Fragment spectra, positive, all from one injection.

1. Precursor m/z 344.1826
84.0440/12 C4H6NO+,
86.0948/9,
102.0570/10,
110.0734/4,
112.0893/4,
116.0709/55 C5H10NO2+,
117.0705/5 C9H9+,
118.0861/61 C5H12NO2+,
181.0977/82 C9H13N2O2+,
182.1012/4,
185.1649/5 C10H21N2O+,
187.1094/37 C11H13N3+•,
188.1135/5,
199.1091/15 C12H13N3+•,
201.1243/36 C9H17N2O3+,
202.1248/9,
209.0934/100 C13H11N3+•,
210.0971/14,
213.1649/4,
215.1391/47 C10H19N2O3+,
227.1035/23 C10H15N2O4+,
229.1177/52 C10H17N2O4+,
244.1321/26,
245.1265/5 C14H17N2O2+ (CH9NO4 lost),
280.1724/5,
326.1732/18,
334.1855/6
Call: [M+H]+ of C15H25N3O6; a weak lead is Glu-Val-Pro, CC(C)C(NC(=O)C(N)CCC(=O)O)C(=O)N1CCCC1C(=O)O or something close to it. Retention 0.6 min.
Ranked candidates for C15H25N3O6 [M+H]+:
- Glu-Val-Pro, CC(C)C(NC(=O)C(N)CCC(=O)O)C(=O)N1CCCC1C(=O)O, p=69%
- something else, p=31%

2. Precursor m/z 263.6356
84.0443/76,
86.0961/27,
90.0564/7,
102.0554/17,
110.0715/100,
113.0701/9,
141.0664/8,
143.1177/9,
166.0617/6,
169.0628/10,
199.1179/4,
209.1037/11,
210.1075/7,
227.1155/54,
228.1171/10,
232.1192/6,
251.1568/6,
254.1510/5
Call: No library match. Formula: undetermined. Retention 0.7 min.

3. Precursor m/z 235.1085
85.0836/6,
86.0955/5,
97.0997/5,
107.0487/100 C7H7O+,
108.0547/5,
118.0626/9,
129.0633/22,
129.1043/8,
133.0645/7 C9H9O+,
134.0594/6 C8H8NO+,
136.0764/87 C8H10NO+ (C4H5NO2 lost),
137.0786/11,
138.0587/5,
145.0623/5,
146.0529/5,
147.0438/11 C9H7O2+ (C3H8N2O lost),
148.1094/5,
153.1028/6 C8H13N2O+ (C4H2O2 lost),
158.0629/12,
162.0911/5 C10H12NO+ (C2H3NO2 lost),
177.0891/5 C11H13O2+ (CH2N2O lost),
198.1324/6,
199.1311/7,
204.0496/4,
207.1132/27 C11H15N2O2+ (CO lost),
211.9310/4,
212.0497/6,
214.0524/5,
220.1550/6,
223.1624/7,
235.1081/48 precursor
Call: [M+H]+ of C12H14N2O3; a weak lead is cyclo(L-Tyr-Ala), CC1NC(=O)C(Cc2ccc(O)cc2)NC1=O or something close to it. Class: Carboxylic acids and derivatives. Retention 0.7 min.
Ranked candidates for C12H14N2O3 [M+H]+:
- cyclo(L-Tyr-Ala), CC1NC(=O)C(Cc2ccc(O)cc2)NC1=O, p=63%
- CC(O)C1=NC(Cc2ccc(O)cc2)C(=O)N1 (in silico), p=3%
- something else, p=34%

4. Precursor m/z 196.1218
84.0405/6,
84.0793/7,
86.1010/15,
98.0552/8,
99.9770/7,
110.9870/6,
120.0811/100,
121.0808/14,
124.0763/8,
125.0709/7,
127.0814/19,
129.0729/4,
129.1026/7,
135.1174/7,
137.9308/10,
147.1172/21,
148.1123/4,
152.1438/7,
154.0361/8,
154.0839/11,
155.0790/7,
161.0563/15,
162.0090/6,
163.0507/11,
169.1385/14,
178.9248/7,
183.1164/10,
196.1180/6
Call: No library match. Formula: undetermined. Fragments with one fitting formula: 147.1172 C11H15+, 135.1174 C10H15+, 129.1026 C6H13N2O+, 124.0763 C7H10NO+, 120.0811 C8H10N+. Commonly read as 120.0811 (phenylalanine immonium), though other structures fit. Retention 0.6 min.

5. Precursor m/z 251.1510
81.0531/2,
82.0539/4,
84.0700/2,
86.0334/3,
86.0970/7 C5H12N+,
99.0536/2,
107.0627/2,
110.0709/30 C5H8N3+,
112.0836/3,
120.0543/3 C6H6N3+,
120.0832/2,
134.0987/2,
138.0666/5 C6H8N3O+,
141.1022/3 C7H13N2O+,
148.0640/3,
157.1391/2,
166.0600/5 C7H8N3O2+ (C5H11N lost),
167.1130/2,
177.1063/2,
179.1337/2,
193.1467/2,
207.0223/2,
211.1428/2 C11H19N2O2+ (CN2 lost),
213.1051/2,
218.0753/2,
219.1171/2,
223.1523/5,
227.1098/3,
229.1561/3,
231.1755/2,
233.1336/4,
234.1255/5,
237.1337/2 C11H17N4O2+ (CH2 lost),
237.1566/2,
245.1770/2,
251.1503/100 precursor
Call: Best ion formula, uncertain: C12H19N4O2+. Class: Carboxylic acids and derivatives. Retention 0.6 min.

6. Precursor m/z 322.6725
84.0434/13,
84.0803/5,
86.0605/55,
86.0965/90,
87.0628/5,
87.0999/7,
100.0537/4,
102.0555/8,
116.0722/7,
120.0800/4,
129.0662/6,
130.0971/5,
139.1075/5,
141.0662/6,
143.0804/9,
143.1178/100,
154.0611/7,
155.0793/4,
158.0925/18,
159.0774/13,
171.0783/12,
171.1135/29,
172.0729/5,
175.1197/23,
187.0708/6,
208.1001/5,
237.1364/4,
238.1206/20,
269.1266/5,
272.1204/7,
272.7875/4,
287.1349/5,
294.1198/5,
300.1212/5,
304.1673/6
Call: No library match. Formula: undetermined. Fragments with one fitting formula: 102.0555 C4H8NO2+, 86.0965 C5H12N+, 86.0605 C4H8NO+. Commonly read as 86.0965 (leucine or isoleucine immonium), though other structures fit. Retention 0.6 min.

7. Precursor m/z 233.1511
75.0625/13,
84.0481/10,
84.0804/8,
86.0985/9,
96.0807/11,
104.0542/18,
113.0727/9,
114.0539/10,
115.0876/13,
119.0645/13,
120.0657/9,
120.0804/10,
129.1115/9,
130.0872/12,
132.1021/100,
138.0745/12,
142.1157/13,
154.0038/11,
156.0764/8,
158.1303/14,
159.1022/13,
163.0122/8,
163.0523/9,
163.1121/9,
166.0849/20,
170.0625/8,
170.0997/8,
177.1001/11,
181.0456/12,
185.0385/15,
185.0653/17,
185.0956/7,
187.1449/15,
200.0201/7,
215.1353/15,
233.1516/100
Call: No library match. Ranked ion formulas (unconfirmed): C10H21N2O4+ (49% of fragment height). Precursor loses CH2O2 to 187.1449. Fragments with one fitting formula: 163.1121 C11H15O+, 132.1021 C6H14NO2+, 120.0657 C4H10NO3+, 96.0807 C6H10N+, 84.0804 C5H10N+. Retention 0.6 min.

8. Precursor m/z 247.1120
84.0428/7,
84.0770/17,
85.0281/14 C4H5O2+,
86.0966/9 C5H12N+,
93.0737/6,
104.0504/87 C7H6N+,
110.0719/34,
114.0550/7 C5H8NO2+,
116.0714/100 C5H10NO2+,
122.0431/7,
132.0792/8 C9H10N+,
138.0829/9,
147.0404/11,
169.9254/7,
171.0641/8,
176.0948/10,
181.0707/9,
184.0392/7,
199.0726/8,
199.1076/24 C9H15N2O3+ (CH4S lost),
203.1498/11,
209.1416/11,
214.1337/8,
215.0776/7,
218.1025/11,
222.1379/8,
226.1436/14,
227.1080/9,
229.0768/10,
229.1245/12,
230.0824/11 C10H16NO3S+ (NH3 lost),
231.0776/7 C9H15N2O3S+ (CH4 lost),
231.1221/8,
232.0965/8,
237.1406/8,
247.1118/22 precursor
Call: Likely Methionylproline, CSCCC(N)C(=O)N1CCCC1C(=O)O or a close isomer (C10H18N2O3S, [M+H]+). Class: Carboxylic acids and derivatives. A better scan would help confirm this. Retention 0.6 min.
Ranked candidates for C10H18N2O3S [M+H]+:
- Methionylproline, CSCCC(N)C(=O)N1CCCC1C(=O)O, p=71%
- something else, p=29%

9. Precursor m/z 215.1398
76.0393/6 C2H6NO2+,
84.0836/5,
96.0472/5,
98.0570/7,
111.0718/5,
111.0917/5 C6H11N2+,
113.0357/4,
116.0414/5,
116.0704/100 C5H10NO2+ (C5H9NO lost),
127.0866/21 C6H11N2O+ (C4H8O2 lost),
129.1015/4 C6H13N2O+ (C4H6O2 lost),
130.0551/6,
157.0364/7,
169.0515/5,
172.0816/5,
187.1262/6,
197.0932/43
Call: C10H19N2O3+; most likely C10H18N2O3 as [M+H]+. No structure assigned. Retention 0.6 min.

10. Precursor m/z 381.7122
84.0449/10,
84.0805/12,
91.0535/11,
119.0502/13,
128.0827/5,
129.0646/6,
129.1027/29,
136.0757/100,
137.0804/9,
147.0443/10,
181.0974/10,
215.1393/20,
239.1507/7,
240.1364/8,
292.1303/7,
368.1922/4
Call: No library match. Formula: undetermined. Fragments with one fitting formula: 129.1027 C6H13N2O+, 91.0535 C7H7+, 84.0805 C5H10N+, 84.0449 C4H6NO+. Retention 0.7 min.

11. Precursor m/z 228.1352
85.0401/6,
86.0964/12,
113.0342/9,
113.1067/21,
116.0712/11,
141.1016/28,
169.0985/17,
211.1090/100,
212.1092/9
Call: The ion is C10H18N3O3+. A better scan would help confirm this. Retention 0.7 min.

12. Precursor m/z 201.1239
84.0802/6 C5H10N+,
86.0955/97 C5H12N+,
87.0987/5,
88.1049/7,
90.9468/6,
114.0716/6,
114.0921/8 C6H12NO+ (C3H5NO2 lost),
122.1003/6,
124.1247/6,
127.1284/5,
128.0898/6,
128.1073/5 C7H14NO+ (C2H3NO2 lost),
129.1018/9 C6H13N2O+ (C3H4O2 lost),
130.1038/4,
132.0538/6,
135.9523/5,
144.0685/6,
146.9614/5,
153.0754/7,
153.1010/5 C8H13N2O+ (CH4O2 lost),
153.9570/5,
154.1090/9,
155.1204/11,
156.1035/18,
156.9640/4,
162.0994/6,
173.1275/76 C8H17N2O2+ (CO lost),
175.1615/4,
177.0929/7,
183.1129/20 C9H15N2O2+ (H2O lost),
185.0581/9,
186.9216/8,
194.0545/5,
199.1083/5,
201.1239/100 precursor
Call: C9H17N2O3+; most likely C9H16N2O3 as [M+H]+. No structure assigned. Retention 0.6 min.
Ranked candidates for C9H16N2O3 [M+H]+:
- CC(C)CC1N=C(O)C(CO)N=C1O, p=30%
- Cyclo-(Ile-Ser), CCC(C)C1NC(=O)C(CO)NC1=O, p=26%
- something else, p=44%

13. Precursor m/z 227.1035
84.0451/23 C4H6NO+,
84.0814/48 C5H10N+,
86.0965/29 C5H12N+,
95.0580/19,
110.0729/17,
116.0715/28 C5H10NO2+,
117.0572/6,
119.0502/7,
125.0695/22 C6H9N2O+,
129.1063/13,
135.0937/6,
136.0774/8,
141.1021/6 C7H13N2O+ (C3H2O3 lost),
146.9391/7,
149.9629/7,
153.0639/7,
153.1307/6,
158.0702/8,
164.0696/19 C9H10NO2+ (CH5NO2 lost),
166.0612/7,
172.1176/9,
179.0782/10,
181.0985/73,
182.1553/9,
183.1491/12,
185.1657/10,
203.0848/9,
205.1509/10,
208.0739/8,
209.0657/6,
209.0928/100 C10H13N2O3+ (H2O lost),
210.0928/9,
211.1025/8
Call: C10H15N2O4+; most likely C10H14N2O4 as [M+H]+. No structure assigned. Retention 0.6 min.

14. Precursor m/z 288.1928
84.0358/8,
84.0803/19 C5H10N+,
86.0974/100 C5H12N+,
88.0368/9,
91.0536/8 C7H7+,
105.0550/15 C4H9O3+,
106.0504/8 C3H8NO3+,
120.0785/7,
122.0584/8,
128.0931/10,
129.0989/10,
134.0665/8,
136.0749/11 C8H10NO+,
140.0464/9,
141.1044/16,
143.1205/13,
144.0814/8 C10H10N+,
146.0701/11 C8H8N3+,
158.1047/10,
165.0365/8,
169.0980/19,
172.0798/8,
172.1150/10,
175.1094/38 C10H13N3+•,
181.0960/9,
183.1522/16,
185.1678/77,
189.1220/9 C8H17N2O3+ (C5H9NO lost),
190.1188/16 C7H16N3O3+ (C6H10O lost),
211.1178/8,
214.1817/8,
222.1274/12,
229.0626/11,
229.0958/14,
243.0471/8,
246.1526/8
Call: Best ion formula, uncertain: C13H26N3O4+. A better scan would help confirm this. Retention 0.5 min.
Ranked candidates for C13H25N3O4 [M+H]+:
- Val-Leu-Gly, CC(C)CC(NC(=O)C(N)C(C)C)C(=O)NCC(=O)O, p=11%
- Ile-Val-Gly, CCC(C)C(N)C(=O)NC(C(=O)NCC(=O)O)C(C)C, p=8%
- Val-Ile-Gly, CCC(C)C(NC(=O)C(N)C(C)C)C(=O)NCC(=O)O, p=6%
- something else, p=75%

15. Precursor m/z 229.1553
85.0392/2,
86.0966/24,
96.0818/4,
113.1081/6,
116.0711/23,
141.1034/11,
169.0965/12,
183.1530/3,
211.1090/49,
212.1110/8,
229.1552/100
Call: The ion is C11H21N2O3+. A better scan would help confirm this. Retention 0.7 min.

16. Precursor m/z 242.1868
84.0814/24 C5H10N+,
86.0960/19 C5H12N+,
112.0755/6 C6H10NO+,
113.1071/17 C6H13N2+,
129.1009/5 C6H13N2O+,
141.1038/28,
152.1425/10 C10H18N+ (C2H6N2O2 lost),
169.0973/5 C8H13N2O2+ (C4H11N lost),
170.1038/4,
197.1660/19,
225.1607/86 C12H21N2O2+ (NH3 lost),
226.1634/7,
242.1870/100 precursor
Call: C12H24N3O2+; most likely C12H23N3O2 as [M+H]+. No structure assigned. Retention 0.6 min.
Ranked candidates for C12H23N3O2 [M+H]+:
- 3-(4-aminobutyl)-6-(2-methylpropyl)piperazine-2,5-dione, CC(C)CC1NC(=O)C(CCCCN)NC1=O, p=40%
- 3-(4-aminobutyl)-6-[(2S)-butan-2-yl]piperazine-2,5-dione, CCC(C)C1NC(=O)C(CCCCN)NC1=O (in silico), p=10%
- something else, p=50%

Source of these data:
Organism listed for the study: Homo sapiens
Mass spectrometer: maXis
Preparation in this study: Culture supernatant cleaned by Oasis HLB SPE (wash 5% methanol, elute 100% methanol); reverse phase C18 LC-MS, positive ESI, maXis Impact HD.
Material: culture supernatant
Extract: SPE, 100% methanol elution
Strain: Lactobacillus gasseri MV-22
Method: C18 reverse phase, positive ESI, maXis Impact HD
Medium: brain heart infusion broth
Setting: aerobic
Title: HMP cultures full set
Tags: bacteria, cultures, gut
